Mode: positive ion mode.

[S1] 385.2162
- 95.0861,7 C7H11+
- 105.0340,40 C7H5O+
- 105.0700,9 C8H9+
- 109.1014,9 C8H13+
- 211.0755,9 C14H11O2+
- 225.0905,16
- 251.1065,19 C17H15O2+
- 268.2632,10
- 281.1537,8 C19H21O2+
- 303.1375,14
- 307.1679,11
- 325.2162,10
- 329.1538,68 C23H21O2+
- 385.2156,100 precursor
Result: Tentative composition C27H29O2+. RT 11.0 min.

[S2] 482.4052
- 85.1018,8 C6H13+
- 89.0603,100
- 133.0861,62
- 177.1124,17
- 195.1232,4 C8H19O5+
- 239.1492,5 C10H23O6+
- 283.1753,42 C12H27O7+
- 465.3788,8 C25H53O7+
Result: C25H56NO7+; most likely C25H52O7 as [M+NH4]+. No structure assigned. Likely class: Organooxygen compounds. RT 11.0 min.
Candidates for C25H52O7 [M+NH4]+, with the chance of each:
27% CCCCCCCCCCCCCOCCOCCOCCOCCOCCOCCO
8% CCCCCCCCCCCC(C)OCCOCCOCCOCCOCCOCCO (in silico)
65% something else

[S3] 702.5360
- 81.0707,8 C6H9+
- 85.1019,12 C6H13+
- 87.0449,11 C4H7O2+
- 89.0604,100 C4H9O2+
- 111.1174,6 C8H15+
- 117.0914,10 C6H13O2+
- 133.0862,54 C6H13O3+
- 161.0967,7 C11H13O+
- 265.1576,6
- 421.4795,8
Result: C35H76NO12+; most likely C35H72O12 as [M+NH4]+. No structure assigned. RT 11.0 min.
Candidates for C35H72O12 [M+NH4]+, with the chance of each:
47% CCCCCCCCCCCCCOCCOCCOCCOCCOCCOCCOCCOCCOCCOCCOCCO
4% CC(C)CCCCCCCCCCOCCOCCOCCOCCOCCOCCOCCOCCOCCOCCOCCO
49% something else

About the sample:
Source given for the study: environmental samples
MS platform: Q Exactive
Preparation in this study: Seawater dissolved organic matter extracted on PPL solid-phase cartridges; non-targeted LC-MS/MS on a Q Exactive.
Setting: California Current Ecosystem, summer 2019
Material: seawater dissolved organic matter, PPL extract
Extract: PPL solid-phase extraction
Title: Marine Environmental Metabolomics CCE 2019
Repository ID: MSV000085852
